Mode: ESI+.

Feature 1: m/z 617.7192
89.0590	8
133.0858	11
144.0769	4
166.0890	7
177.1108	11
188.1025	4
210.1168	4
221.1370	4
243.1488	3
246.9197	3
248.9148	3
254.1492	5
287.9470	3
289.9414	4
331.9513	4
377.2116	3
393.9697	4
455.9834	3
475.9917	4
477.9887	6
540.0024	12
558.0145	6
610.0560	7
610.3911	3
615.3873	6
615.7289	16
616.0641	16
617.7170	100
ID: Likely inorganic or metal-containing ion. A better scan would help confirm this. Eluted at 433 s.

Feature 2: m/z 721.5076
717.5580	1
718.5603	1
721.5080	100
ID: Composition C36H74NaO12+; not identified further. This ion alone may not settle the call. Eluted at 422 s.

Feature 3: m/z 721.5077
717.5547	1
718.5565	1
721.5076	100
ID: Composition C36H74NaO12+; not identified further. This ion alone may not settle the call. Eluted at 421 s.

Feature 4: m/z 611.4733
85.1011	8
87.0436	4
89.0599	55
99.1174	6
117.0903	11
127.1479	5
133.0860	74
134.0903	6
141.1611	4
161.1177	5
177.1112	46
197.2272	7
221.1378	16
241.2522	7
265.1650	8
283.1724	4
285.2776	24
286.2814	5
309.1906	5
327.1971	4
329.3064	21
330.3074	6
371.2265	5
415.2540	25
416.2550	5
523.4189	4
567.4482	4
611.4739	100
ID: Fragment formulas: 133.0860 C6H13O3+, 89.0599 C4H9O2+. Likely CCCCCCCCCCCCCCOCCOCCOCCOCCOCCOCCOCCOCCOCCO or a close isomer (C32H66O10, [M+H]+). Eluted at 424 s.
Chance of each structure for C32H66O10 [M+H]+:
- CCCCCCCCCCCCCCOCCOCCOCCOCCOCCOCCOCCOCCOCCO: 0.72
- other: 0.28

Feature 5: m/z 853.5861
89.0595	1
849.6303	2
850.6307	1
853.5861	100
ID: Best ion formula, uncertain: C42H86NaO15+. This ion alone may not settle the call. Eluted at 419 s.

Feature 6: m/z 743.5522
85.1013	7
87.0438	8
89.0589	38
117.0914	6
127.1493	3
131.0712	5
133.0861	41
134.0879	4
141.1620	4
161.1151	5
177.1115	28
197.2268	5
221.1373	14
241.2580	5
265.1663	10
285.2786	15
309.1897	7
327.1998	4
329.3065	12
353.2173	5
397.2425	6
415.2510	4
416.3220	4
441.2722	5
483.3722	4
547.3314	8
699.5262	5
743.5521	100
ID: Ion C38H79O13+, likely [M+H]+ of C38H78O13; structure open. Eluted at 420 s.
Chance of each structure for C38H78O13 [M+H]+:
- CCCCCCCCCCCCCCOCCOCCOCCOCCOCCOCCOCCOCCOCCOCCOCCOCCO: 0.46
- other: 0.54

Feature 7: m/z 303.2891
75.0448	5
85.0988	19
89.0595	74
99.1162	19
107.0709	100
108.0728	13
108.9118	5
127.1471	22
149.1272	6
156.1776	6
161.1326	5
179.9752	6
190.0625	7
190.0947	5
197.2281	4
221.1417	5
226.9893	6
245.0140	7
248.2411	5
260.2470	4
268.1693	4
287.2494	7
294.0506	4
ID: Best ion formula, uncertain: C18H39O3+. A better scan would help confirm this. Eluted at 433 s.
Chance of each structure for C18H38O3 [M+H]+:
- 2-(2-tetradecoxyethoxy)ethanol, CCCCCCCCCCCCCCOCCOCCO: 0.10
- 2-methoxy-3-tetradecoxypropan-1-ol, CCCCCCCCCCCCCCOCC(CO)OC: 0.06
- 2-(2-tetradecan-4-yloxyethoxy)ethanol, CCCCCCCCCCC(CCC)OCCOCCO: 0.05
- 2-(2-tetradecan-7-yloxyethoxy)ethanol, CCCCCCCC(CCCCCC)OCCOCCO: 0.03
- 2-[2-(8-ethyldodecan-6-yloxy)ethoxy]ethanol, CCCCCC(CC(CC)CCCC)OCCOCCO: 0.03
- other: 0.73

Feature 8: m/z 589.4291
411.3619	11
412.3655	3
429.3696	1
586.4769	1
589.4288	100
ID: Best ion formula, uncertain: C30H62NaO9+. This ion alone may not settle the call. Eluted at 424 s.

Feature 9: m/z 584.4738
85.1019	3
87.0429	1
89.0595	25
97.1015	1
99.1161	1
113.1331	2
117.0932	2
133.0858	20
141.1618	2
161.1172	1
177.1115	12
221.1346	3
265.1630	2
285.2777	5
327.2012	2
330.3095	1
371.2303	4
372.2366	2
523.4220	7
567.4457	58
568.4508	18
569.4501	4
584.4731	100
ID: Main product ions: 567.4457 C30H63O9+, 133.0858 C6H13O3+, 89.0595 C4H9O2+. [M+NH4]+ of C30H62O9; a weak lead is CCCCCCCCCCCCCCOCCOCCOCCOCCOCCOCCOCCOCCO or something close to it. Eluted at 426 s.
Chance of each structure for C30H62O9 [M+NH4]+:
- CCCCCCCCCCCCCCOCCOCCOCCOCCOCCOCCOCCOCCO: 0.51
- other: 0.49

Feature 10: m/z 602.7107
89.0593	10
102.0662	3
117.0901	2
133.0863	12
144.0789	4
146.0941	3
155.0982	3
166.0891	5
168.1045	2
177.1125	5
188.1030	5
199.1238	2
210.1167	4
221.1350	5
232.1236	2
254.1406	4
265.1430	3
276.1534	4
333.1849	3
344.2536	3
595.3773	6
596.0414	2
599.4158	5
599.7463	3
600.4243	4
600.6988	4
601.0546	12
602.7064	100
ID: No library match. No confident formula. Small ions: 133.0863 C6H13O3+, 102.0662 C3H8N3O+, 89.0593 C4H9O2+. Commonly read as 133.0863 (polyethylene glycol unit), 89.0593 (polyethylene glycol unit), though other structures fit. Eluted at 433 s.

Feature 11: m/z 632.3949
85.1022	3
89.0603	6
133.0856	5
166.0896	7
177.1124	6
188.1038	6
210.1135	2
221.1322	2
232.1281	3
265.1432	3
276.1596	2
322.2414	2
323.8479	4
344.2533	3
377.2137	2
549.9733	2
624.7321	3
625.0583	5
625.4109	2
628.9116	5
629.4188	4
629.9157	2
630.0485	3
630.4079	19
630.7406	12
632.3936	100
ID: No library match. No confident formula. Small ions: 133.0856 C6H13O3+, 89.0603 C4H9O2+. Commonly read as 133.0856 (polyethylene glycol unit), 89.0603 (polyethylene glycol unit), though other structures fit. Eluted at 434 s.

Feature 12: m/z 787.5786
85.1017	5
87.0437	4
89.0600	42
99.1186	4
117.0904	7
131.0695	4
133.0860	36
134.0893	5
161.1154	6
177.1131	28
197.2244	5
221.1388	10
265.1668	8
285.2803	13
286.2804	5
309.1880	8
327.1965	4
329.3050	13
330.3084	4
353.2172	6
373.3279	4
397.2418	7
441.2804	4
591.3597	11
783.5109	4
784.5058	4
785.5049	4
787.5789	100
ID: Peaks explained: 591.3597 C26H55O14+, 329.3050 C20H41O3+, 133.0860 C6H13O3+, 89.0600 C4H9O2+. Ion C40H83O14+, likely [M+H]+ of C40H82O14; structure open. Eluted at 420 s.
Chance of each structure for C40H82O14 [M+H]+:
- CCCCCCCCCCCCCCOCCOCCOCCOCCOCCOCCOCCOCCOCCOCCOCCOCCOCCO: 0.35
- other: 0.65

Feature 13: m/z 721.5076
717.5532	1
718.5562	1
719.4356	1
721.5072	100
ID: Composition C36H74NaO12+; not identified further. This ion alone may not settle the call. Eluted at 420 s.

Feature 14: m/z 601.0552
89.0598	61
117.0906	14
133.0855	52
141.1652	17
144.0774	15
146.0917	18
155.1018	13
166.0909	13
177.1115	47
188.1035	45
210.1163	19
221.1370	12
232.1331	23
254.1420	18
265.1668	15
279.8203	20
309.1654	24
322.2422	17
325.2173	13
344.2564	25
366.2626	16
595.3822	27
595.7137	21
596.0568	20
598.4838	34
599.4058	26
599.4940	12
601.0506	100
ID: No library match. No confident formula. Small ions: 146.0917 C5H12N3O2+, 89.0598 C4H9O2+. Commonly read as 89.0598 (polyethylene glycol unit), though other structures fit. Eluted at 434 s.

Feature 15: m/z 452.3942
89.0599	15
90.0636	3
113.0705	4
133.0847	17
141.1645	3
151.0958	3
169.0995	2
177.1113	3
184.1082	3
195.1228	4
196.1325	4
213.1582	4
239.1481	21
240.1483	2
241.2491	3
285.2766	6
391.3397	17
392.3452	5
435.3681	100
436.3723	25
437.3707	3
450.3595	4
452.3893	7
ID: Fragment formulas: 435.3681 C24H51O6+, 391.3397 C22H47O5+, 239.1481 C10H23O6+, 195.1228 C8H19O5+. [M+NH4]+ of C24H50O6; a weak lead is CCCCCCCCCCCCCCOCCOCCOCCOCCOCCO or something close to it. Likely class: Organooxygen compounds. Eluted at 431 s.
Chance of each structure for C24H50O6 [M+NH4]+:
- CCCCCCCCCCCCCCOCCOCCOCCOCCOCCO: 0.64
- other: 0.36

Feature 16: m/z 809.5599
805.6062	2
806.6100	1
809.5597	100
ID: Best ion formula, uncertain: C40H82NaO14+. This ion alone may not settle the call. Eluted at 420 s.

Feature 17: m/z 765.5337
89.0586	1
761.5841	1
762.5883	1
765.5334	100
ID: Composition C38H78NaO13+; not identified further. This ion alone may not settle the call. Eluted at 422 s.

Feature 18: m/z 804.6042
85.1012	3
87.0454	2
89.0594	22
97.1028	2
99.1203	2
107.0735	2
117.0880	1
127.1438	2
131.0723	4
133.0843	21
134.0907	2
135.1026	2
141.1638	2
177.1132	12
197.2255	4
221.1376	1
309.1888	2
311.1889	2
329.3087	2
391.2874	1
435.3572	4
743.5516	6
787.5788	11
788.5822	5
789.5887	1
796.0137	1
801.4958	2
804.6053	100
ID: Main product ions: 787.5788 C40H83O14+, 743.5516 C38H79O13+, 197.2255 C14H29+, 141.1638 C10H21+, 89.0594 C4H9O2+, 85.1012 C6H13+. Ion C40H86NO14+, likely [M+NH4]+ of C40H82O14; structure open. Eluted at 420 s.
Chance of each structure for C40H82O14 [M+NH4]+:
- CCCCCCCCCCCCCCOCCOCCOCCOCCOCCOCCOCCOCCOCCOCCOCCOCCOCCO: 0.40
- other: 0.60

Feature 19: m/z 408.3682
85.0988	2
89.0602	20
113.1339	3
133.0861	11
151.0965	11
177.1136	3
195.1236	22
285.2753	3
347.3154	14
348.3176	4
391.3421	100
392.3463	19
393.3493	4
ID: Fragments: 391.3421 C22H47O5+, 347.3154 C20H43O4+, 151.0965 C6H15O4+. [M+NH4]+ of C22H46O5; a weak lead is 2-[2-[2-(2-tetradecoxyethoxy)ethoxy]ethoxy]ethanol, CCCCCCCCCCCCCCOCCOCCOCCOCCO or something close to it. Eluted at 432 s.
Chance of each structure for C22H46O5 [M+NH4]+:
- 2-[2-[2-(2-tetradecoxyethoxy)ethoxy]ethoxy]ethanol, CCCCCCCCCCCCCCOCCOCCOCCOCCO: 0.62
- other: 0.38
